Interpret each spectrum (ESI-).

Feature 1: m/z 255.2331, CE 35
(55.056,3)
(59.014,100) [C2H3O2-]
(101.114,3)
(139.936,5)
(156.990,5)
(255.233,69) [precursor]
Interpretation: Ion C16H31O2-, likely [M-H]- of C16H32O2; structure open. Observed at 18.8 min.
Structure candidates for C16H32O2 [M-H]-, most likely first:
- 0.22 Tetradecyl acetate, CCCCCCCCCCCCCCOC(C)=O
- 0.03 tetradecan-2-yl acetate, CCCCCCCCCCCCC(C)OC(C)=O
- 0.75 none of these

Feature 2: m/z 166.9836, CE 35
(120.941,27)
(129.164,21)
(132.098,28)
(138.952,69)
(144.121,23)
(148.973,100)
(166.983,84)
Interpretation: Reads as inorganic or metal-containing ion. A better scan would help confirm this. Observed at 18.8 min.

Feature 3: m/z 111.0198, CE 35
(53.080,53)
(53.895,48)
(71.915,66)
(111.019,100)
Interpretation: Tentative composition C4H3N2O2-. A better scan would help confirm this. Much of the strong signal is not assigned to this ion. Observed at 18.8 min.

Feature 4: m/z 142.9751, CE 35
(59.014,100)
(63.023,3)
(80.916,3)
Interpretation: Tentative composition C2H4ClO5-. This ion alone may not settle the call. The spectrum may be mixed. Observed at 18.8 min.

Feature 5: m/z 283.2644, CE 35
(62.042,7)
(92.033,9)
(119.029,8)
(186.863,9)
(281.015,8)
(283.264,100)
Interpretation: Tentative composition C18H35O2-. Observed at 18.8 min.

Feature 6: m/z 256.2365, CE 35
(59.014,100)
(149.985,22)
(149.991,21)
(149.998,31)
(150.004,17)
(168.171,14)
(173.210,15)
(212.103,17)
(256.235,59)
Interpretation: Ion formula C16H31O2-; adduct and structure open. The selected precursor is its M+1 isotope peak. Observed at 18.8 min.

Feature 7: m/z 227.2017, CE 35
(52.988,5)
(59.014,100) [C2H3O2-]
(66.984,5)
(78.987,5)
(90.076,5)
(100.955,5)
(148.025,5)
(148.972,17)
(166.983,25)
(227.202,26) [precursor]
Interpretation: Ion C14H27O2-, likely [M-H]- of C14H28O2; structure open. A better scan would help confirm this. The spectrum may be mixed. Observed at 18.8 min.
Structure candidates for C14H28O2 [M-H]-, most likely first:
- 0.23 Dodecyl acetate, CCCCCCCCCCCCOC(C)=O
- 0.03 10-methylundecyl acetate, CC(=O)OCCCCCCCCCC(C)C
- 0.74 none of these

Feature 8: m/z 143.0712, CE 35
(56.998,3)
(59.014,100) [C2H3O2- (loss of C5H8O)]
(66.083,3)
(68.878,3)
(70.067,4)
(80.916,5)
(84.073,3)
(86.105,3)
(97.043,3)
Interpretation: Ion C7H11O3-, likely [M-H]- of C7H12O3; structure open. A better scan would help confirm this. The spectrum may be mixed. Observed at 18.8 min.

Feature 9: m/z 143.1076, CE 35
(59.014,100) [C2H3O2- (loss of C6H12)]
(80.916,5)
(82.005,3)
(108.996,3)
(143.107,24) [precursor]
Interpretation: Ion C8H15O2-, likely [M-H]- of C8H16O2; structure open. Observed at 18.8 min.
Structure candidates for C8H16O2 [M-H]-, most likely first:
- 0.25 Hexyl acetate, CCCCCCOC(C)=O
- 0.75 none of these

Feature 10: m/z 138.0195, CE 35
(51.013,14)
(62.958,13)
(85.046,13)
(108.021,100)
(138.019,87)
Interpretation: Ion C6H4NO3-, likely [M-H]- of C6H5NO3; structure open. Observed at 18.8 min.

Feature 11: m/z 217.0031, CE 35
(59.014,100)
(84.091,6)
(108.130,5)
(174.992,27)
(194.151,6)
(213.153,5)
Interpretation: Precursor loses C2H2O to 174.992. Tentative formulas, best first: C4H11O6P2- (score 0.13, explains 62%). Observed at 18.8 min.

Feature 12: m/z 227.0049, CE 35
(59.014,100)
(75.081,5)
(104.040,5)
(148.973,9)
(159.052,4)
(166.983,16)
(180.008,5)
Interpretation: Precursor loses C2H4O2 to 166.983. Tentative formulas, best first: C6H11O5S2- (score 0.11, explains 48%). Observed at 18.8 min.

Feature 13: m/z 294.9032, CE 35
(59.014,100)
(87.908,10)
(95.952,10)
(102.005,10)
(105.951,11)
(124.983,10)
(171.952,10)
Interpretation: Probably not a sample metabolite as such: salt cluster ion, C4H6O8ClK2-. A better scan would help confirm this. Observed at 18.9 min.

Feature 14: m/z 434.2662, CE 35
(59.013,8) [C2H3O2-]
(72.000,5)
(88.046,5)
(128.044,4)
(180.952,4)
(212.220,4)
(213.129,4) [C15H17O-]
(319.191,4) [C19H27O4-]
(362.259,5)
(374.244,100) [C21H32N3O3- (loss of C2H4O2)]
(375.249,9)
Interpretation: Ion C23H36N3O5-, likely [M+CH3COO]- of C21H33N3O3; structure open. Class: Benzene and substituted derivatives. Observed at 18.9 min.
Structure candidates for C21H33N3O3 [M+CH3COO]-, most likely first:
- 0.41 CC(C)(C)C(=O)Nc1cc(NC(=O)C(C)(C)C)cc(NC(=O)C(C)(C)C)c1
- 0.04 N-[3,5-bis(3-methylbutanoylamino)phenyl]-3-methylbutanamide, CC(C)CC(=O)Nc1cc(NC(=O)CC(C)C)cc(NC(=O)CC(C)C)c1
- 0.55 none of these

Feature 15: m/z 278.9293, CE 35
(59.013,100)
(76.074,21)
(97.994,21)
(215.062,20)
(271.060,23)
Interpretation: Tentative formulas, best first: C6H5BrClN4O2- (score 0.24, explains 35%). Observed at 18.9 min.

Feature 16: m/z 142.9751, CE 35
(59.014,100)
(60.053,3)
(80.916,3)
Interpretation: Tentative composition C2H4ClO5-. This ion alone may not settle the call. The spectrum may be mixed. Observed at 18.9 min.

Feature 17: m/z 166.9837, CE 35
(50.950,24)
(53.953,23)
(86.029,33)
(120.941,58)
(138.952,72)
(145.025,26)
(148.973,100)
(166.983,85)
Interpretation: Reads as inorganic or metal-containing ion. A better scan would help confirm this. Observed at 18.9 min.

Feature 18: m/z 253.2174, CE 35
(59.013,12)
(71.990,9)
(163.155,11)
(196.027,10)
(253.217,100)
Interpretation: Ion C16H29O2-, likely [M-H]- of C16H30O2; structure open. Observed at 18.9 min.

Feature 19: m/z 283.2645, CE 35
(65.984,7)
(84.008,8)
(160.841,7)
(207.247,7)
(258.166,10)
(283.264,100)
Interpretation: Tentative composition C18H35O2-. A better scan would help confirm this. Observed at 18.9 min.

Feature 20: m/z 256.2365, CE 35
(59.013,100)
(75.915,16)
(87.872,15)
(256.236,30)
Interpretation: Ion C16H31O2-, likely [M-H]- of C16H32O2; structure open. The selected precursor is its M+1 isotope peak. Observed at 18.9 min.

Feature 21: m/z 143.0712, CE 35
(59.014,100) [C2H3O2- (loss of C5H8O)]
(80.916,4)
(85.010,3)
Interpretation: Ion C7H11O3-, likely [M-H]- of C7H12O3; structure open. The spectrum may be mixed. Observed at 18.9 min.

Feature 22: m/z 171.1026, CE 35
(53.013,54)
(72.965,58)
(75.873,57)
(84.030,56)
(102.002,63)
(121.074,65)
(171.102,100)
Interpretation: Tentative composition C9H15O3-. A better scan would help confirm this. Much of the strong signal is not assigned to this ion. Observed at 18.9 min.

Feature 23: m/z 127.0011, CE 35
(55.043,22)
(57.965,25)
(59.013,100) [C2H3O2- (loss of CHNaO2)]
(71.001,23)
(86.927,27)
Interpretation: Tentative composition C3H4NaO4-. This ion alone may not settle the call. Observed at 18.9 min.

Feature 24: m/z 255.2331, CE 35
(59.014,100) [C2H3O2-]
(60.017,3)
(118.004,3)
(155.857,3)
(236.033,3)
(255.232,58) [precursor]
Interpretation: Ion C16H31O2-, likely [M-H]- of C16H32O2; structure open. Observed at 18.9 min.
Structure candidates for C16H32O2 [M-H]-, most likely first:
- 0.25 Tetradecyl acetate, CCCCCCCCCCCCCCOC(C)=O
- 0.03 tetradecan-2-yl acetate, CCCCCCCCCCCCC(C)OC(C)=O
- 0.72 none of these

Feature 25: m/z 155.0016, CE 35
(59.014,100) [C2H3O2- (loss of CH4O3S)]
Interpretation: Tentative composition C3H7O5S-. This spectrum alone may not be enough to confirm it. Observed at 18.9 min.
Structure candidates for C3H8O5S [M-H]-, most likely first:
- 0.45 LLQ, O=S(=O)(O)CC(O)CO
- 0.03 2,2-dihydroxypropane-1-sulfonic acid, CC(O)(O)CS(=O)(=O)O
- 0.52 none of these

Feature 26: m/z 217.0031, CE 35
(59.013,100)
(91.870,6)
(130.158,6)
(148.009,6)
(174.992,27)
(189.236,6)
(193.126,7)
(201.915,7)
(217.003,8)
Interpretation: Precursor loses C2H2O to 174.992. Tentative formulas, best first: C4H11O6P2- (score 0.25, explains 50%). Observed at 18.9 min.

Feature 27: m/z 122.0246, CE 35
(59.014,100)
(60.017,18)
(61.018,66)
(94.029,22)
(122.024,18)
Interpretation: Ion C6H4NO2-, likely [M-H]- of C6H5NO2; structure open. Observed at 18.9 min.

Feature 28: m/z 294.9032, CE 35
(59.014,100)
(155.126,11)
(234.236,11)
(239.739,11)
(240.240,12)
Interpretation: Probably not a sample metabolite as such: salt cluster ion, C4H6O8ClK2-. A better scan would help confirm this. Observed at 18.9 min.

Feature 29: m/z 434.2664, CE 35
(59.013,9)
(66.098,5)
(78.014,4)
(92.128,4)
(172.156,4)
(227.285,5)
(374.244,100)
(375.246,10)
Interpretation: Precursor loses C2H4O2 to 374.244. Tentative formulas, best first: C23H36N3O5- (score 0.40, explains 48%). Observed at 18.9 min.

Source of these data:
Species: Vibrio cholerae
MS platform: Thermo Fusion Orbitrap
Method: hilic neg
Material: bacterial cells
Strain: N16961 background
Sample: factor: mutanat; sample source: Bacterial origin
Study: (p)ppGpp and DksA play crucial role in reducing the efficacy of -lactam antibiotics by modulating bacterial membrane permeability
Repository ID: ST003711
